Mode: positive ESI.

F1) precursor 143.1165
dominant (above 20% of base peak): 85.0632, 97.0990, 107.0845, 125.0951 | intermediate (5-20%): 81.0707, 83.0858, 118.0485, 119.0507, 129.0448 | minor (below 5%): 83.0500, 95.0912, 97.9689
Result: By mass alone: 83.0858 C6H11+. Eluted at 1.0 min.

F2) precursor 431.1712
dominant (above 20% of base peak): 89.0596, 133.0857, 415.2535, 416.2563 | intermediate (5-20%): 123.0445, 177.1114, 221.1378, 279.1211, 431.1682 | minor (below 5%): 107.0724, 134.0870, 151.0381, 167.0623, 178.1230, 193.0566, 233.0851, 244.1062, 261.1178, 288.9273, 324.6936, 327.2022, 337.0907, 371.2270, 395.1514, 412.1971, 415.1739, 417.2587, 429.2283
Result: By mass alone: 123.0445 C7H7O2+, 89.0596 C4H9O2+. Often a marker: 89.0596 (polyethylene glycol unit); isomers are possible. Eluted at 2.5 min.

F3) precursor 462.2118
dominant (above 20% of base peak): 123.0436 [C7H7O2+], 151.0372, 163.0398, 247.1326 [C15H19O3+], 275.1280 [C16H19O4+ loss of C8H13NO4], 293.1368 [C16H21O5+ loss of C8H11NO3], 303.0859 [C16H15O6+ loss of C8H17NO2], 445.1835 [C24H29O8+ loss of NH3] | intermediate (5-20%): 133.0900, 137.0947, 147.0435 [C9H7O2+], 153.0501, 153.1252, 165.0552 [C9H9O3+], 179.0695 [C10H11O3+], 181.0485 [C9H9O4+], 248.1321, 251.1276 [C14H19O4+], 259.1317 [C16H19O3+], 271.0508, 277.1405, 294.1417, 295.1532 [C16H23O5+ loss of C8H9NO3], 305.1432, 427.1775, 445.1357, 446.1904 [C24H30O8+•], 447.1919
Result: Tentative composition C24H32NO8+. Estimated probability 0.78. Eluted at 2.7 min.
Structure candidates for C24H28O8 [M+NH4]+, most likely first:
- CC(=O)c1ccc2c(c1)OCCOCCOc1ccc(C(C)=O)cc1OCCOCCO2, p=0.32
- something else, p=0.68

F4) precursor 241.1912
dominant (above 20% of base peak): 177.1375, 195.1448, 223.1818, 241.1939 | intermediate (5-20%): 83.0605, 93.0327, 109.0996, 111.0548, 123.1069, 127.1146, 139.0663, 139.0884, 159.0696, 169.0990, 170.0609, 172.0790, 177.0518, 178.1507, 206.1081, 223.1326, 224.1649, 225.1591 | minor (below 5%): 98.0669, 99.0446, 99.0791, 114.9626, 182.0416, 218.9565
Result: Neutral losses: NH3 to 224.1649. By mass alone: 111.0548 C5H7N2O+, 99.0446 C5H7O2+, 83.0605 C4H7N2+. Eluted at 2.9 min.

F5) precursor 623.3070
dominant (above 20% of base peak): 301.1589, 468.2075, 605.2985 [C33H41N4O7+ loss of H2O], 623.3079 [C33H43N4O8+ (precursor)] | intermediate (5-20%): 107.0536, 138.0921 [C8H12NO+], 161.1420, 209.1456, 261.0907 [C18H13O2+], 285.1199 [C11H17N4O5+], 289.1496 [C11H21N4O5+], 299.1386 [C17H19N2O3+], 301.0498, 307.1886, 320.1509 [C20H20N2O2+•], 323.1599 [C16H23N2O5+], 334.1524 [C17H22N2O5+•], 357.1352, 358.1409, 359.2681 [C22H35N2O2+], 365.1404, 401.7102, 413.1744 [C27H25O4+], 426.1508 [C21H22N4O6+•], 463.2113 [C28H31O6+ loss of C5H12N4O2], 465.2124 [C25H29N4O5+ loss of C8H14O3], 472.1902, 587.2925
Result: Tentative composition C33H43N4O8+. This spectrum alone may not be enough to confirm it. Estimated probability 0.59. Eluted at 4.2 min.

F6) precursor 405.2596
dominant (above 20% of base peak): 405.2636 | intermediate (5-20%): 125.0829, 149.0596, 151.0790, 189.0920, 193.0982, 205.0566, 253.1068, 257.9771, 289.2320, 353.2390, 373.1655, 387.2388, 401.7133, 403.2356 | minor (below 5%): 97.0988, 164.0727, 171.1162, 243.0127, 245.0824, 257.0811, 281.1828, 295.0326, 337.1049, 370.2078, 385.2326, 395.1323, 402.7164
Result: By mass alone: 171.1162 C13H15+. Eluted at 4.5 min.

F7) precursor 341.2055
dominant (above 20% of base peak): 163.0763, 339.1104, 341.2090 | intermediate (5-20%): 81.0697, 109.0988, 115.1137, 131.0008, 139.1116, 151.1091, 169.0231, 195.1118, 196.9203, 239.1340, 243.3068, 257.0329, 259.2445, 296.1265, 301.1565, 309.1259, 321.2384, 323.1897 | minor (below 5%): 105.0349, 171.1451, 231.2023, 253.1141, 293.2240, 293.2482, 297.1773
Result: By mass alone: 139.1116 C9H15O+, 81.0697 C6H9+. Eluted at 5.8 min.

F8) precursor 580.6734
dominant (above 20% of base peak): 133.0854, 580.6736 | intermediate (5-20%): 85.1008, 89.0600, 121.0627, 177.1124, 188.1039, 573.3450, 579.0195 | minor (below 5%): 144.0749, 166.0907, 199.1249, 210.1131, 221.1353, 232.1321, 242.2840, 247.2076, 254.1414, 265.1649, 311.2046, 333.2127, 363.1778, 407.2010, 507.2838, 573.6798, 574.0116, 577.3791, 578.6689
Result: By mass alone: 89.0600 C4H9O2+, 85.1008 C6H13+. Often a marker: 89.0600 (polyethylene glycol unit); isomers are possible. Eluted at 6.1 min.

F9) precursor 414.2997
dominant (above 20% of base peak): 76.0395 [C2H6NO2+], 133.0885, 145.1016 [C11H13+], 161.1345, 199.1598, 213.1644 [C16H21+], 321.2571 [C24H33+ loss of C2H7NO3], 339.2675 [C24H35O+ loss of C2H5NO2], 340.2751 [C24H36O+•] | intermediate (5-20%): 76.0267, 80.9472, 81.0712, 95.0846 [C7H11+], 99.1180, 146.9861, 147.1067, 157.1007 [C12H13+], 186.1353, 199.1445, 212.1525, 239.1789 [C18H23+ loss of C8H17NO3], 241.1962, 243.2072, 245.2322, 263.2049, 267.2108 [C20H27+ loss of C6H13NO3], 412.2005, 412.3169
Result: Tentative composition C26H40NO3+. Estimated probability 0.89. Eluted at 6.8 min.
Structure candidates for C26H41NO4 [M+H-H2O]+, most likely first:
- CC(CCC(=O)NCC(=O)O)C1CCC2C3CC=C4CC(O)CCC4(C)C3CCC12C, p=0.30
- CC(CCC(=O)NCC(=O)O)C1CCC2C3CCC4CC(=O)CCC4(C)C3CCC12C (in silico), p=0.04
- something else, p=0.66

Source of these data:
Source: Homo sapiens
Instrument: maXis
Material: feces
Data set: Danone fermentation study
Repository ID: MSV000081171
